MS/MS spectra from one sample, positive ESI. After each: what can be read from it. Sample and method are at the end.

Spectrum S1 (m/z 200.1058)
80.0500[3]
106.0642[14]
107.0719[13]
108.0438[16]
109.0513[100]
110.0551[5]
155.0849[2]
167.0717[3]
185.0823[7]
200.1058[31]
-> Tentatively 3-(4-methylanilino)phenol, Cc1ccc(Nc2cccc(O)c2)cc1 or a related isomer (C13H13NO, [M+H]+). Likely class: Benzene and substituted derivatives. Eluted at 5.2 min.

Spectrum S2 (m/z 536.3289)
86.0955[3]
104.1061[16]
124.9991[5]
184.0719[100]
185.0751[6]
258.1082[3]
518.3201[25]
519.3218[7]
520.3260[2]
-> Losses from the precursor: H2O to 518.3201. Likely formula C26H50NO8P ([M+H]+, ion C26H51NO8P+). Likely class: Glycerophospholipids. Eluted at 5.4 min.

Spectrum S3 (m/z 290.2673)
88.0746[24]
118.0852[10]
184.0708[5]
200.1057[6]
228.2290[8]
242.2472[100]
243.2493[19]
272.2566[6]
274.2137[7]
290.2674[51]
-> Likely formula C16H35NO3 ([M+H]+, ion C16H36NO3+). Likely class: Organonitrogen compounds. Eluted at 5.4 min.
Candidates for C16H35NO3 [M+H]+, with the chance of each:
N,N-bis(2-hydroxyethyl)dodecan-1-amine oxide, CCCCCCCCCCCC[N+]([O-])(CCO)CCO: 46%
something else: 54%

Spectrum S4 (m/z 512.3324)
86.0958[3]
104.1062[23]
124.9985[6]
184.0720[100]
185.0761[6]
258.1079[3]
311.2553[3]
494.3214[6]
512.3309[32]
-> Tentatively the lipid LPC 16:0;O (C24H50NO8P, [M+H]+). Eluted at 5.5 min.

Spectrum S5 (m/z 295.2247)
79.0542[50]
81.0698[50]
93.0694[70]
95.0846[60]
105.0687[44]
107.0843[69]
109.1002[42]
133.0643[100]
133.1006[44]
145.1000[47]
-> Likely formula C18H30O3 ([M+H]+, ion C18H31O3+). Eluted at 5.6 min.

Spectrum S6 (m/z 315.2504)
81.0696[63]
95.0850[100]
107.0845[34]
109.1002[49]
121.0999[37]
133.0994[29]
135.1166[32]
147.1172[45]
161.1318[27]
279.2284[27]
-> Losses from the precursor: 2 H2O to 279.2284. Best ion formula, uncertain: C18H35O4+. This scan alone may not settle the call. Eluted at 5.8 min.

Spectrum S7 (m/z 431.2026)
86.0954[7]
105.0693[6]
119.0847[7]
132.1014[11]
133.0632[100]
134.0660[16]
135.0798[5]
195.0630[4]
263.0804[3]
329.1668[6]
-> Likely formula C24H30O7 ([M+H]+, ion C24H31O7+). Likely class: Benzene and substituted derivatives. Eluted at 5.8 min.

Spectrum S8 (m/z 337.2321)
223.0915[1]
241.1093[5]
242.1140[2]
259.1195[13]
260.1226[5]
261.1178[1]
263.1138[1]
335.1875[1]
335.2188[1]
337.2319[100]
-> Best ion formula, uncertain: C18H34NaO4+. This scan alone may not settle the call. Eluted at 5.9 min.

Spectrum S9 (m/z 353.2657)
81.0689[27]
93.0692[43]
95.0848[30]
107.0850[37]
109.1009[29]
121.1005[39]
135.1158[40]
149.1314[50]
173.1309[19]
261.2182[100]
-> Tentatively the lipid MG 18:3 (C21H36O4, [M+H]+). This scan alone may not settle the call. Eluted at 6.0 min.

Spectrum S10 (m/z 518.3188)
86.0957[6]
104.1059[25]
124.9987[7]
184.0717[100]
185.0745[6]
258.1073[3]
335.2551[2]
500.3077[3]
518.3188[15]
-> Likely formula C26H48NO7P ([M+H]+, ion C26H49NO7P+). Likely class: Glycerophospholipids. Eluted at 6.1 min.

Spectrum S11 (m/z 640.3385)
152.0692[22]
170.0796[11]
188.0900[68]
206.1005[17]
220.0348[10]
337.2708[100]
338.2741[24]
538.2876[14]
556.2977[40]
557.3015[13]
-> Likely formula C29H54NO12P ([M+H]+, ion C29H55NO12P+). Likely class: Glycerophospholipids. This scan alone may not settle the call. Eluted at 6.2 min.
Candidates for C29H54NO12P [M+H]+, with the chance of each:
CCCCCC=CCC=CCCCCCCCC(=O)OC(CO)COP(=O)(O)OCCNCC1(O)OCC(O)C(O)C1O: 15%
CCCCCC=CCC=CCCCCCCCC(=O)OCC(O)COP(=O)(O)OCCNCC1(O)OCC(O)C(O)C1O: 14%
something else: 71%

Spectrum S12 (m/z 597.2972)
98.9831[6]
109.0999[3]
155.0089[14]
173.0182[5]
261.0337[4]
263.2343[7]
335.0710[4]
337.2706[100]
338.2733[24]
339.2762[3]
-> Tentatively the lipid LPI 18:2 (C27H49O12P, [M+H]+). Eluted at 6.3 min.

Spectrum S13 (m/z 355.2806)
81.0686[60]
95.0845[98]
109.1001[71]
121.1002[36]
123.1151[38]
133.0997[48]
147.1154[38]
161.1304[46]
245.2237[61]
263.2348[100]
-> Likely formula C21H38O4 ([M+H]+, ion C21H39O4+). Eluted at 6.3 min.

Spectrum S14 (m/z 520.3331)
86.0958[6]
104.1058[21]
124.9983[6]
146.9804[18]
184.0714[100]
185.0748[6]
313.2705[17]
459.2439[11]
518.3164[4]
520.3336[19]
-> Tentatively the lipid LPC 18:2 (C26H50NO7P, [M+H]+). Eluted at 6.5 min.

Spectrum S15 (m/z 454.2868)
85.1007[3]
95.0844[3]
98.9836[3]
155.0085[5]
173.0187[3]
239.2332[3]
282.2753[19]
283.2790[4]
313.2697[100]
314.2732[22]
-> Losses from the precursor: C2H8NO4P to 313.2697. Likely formula C21H44NO7P ([M+H]+, ion C21H45NO7P+). This scan alone may not settle the call. Eluted at 6.6 min.

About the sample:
Source given for the study: food metagenome
Acquired on: maXis
Preparation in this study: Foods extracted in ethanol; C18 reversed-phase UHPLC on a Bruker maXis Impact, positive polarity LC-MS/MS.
Material: food
Dose: 1x dilution
Extract: ethanol
Method: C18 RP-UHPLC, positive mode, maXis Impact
Dataset: FOOD Project - Plate 1
Repository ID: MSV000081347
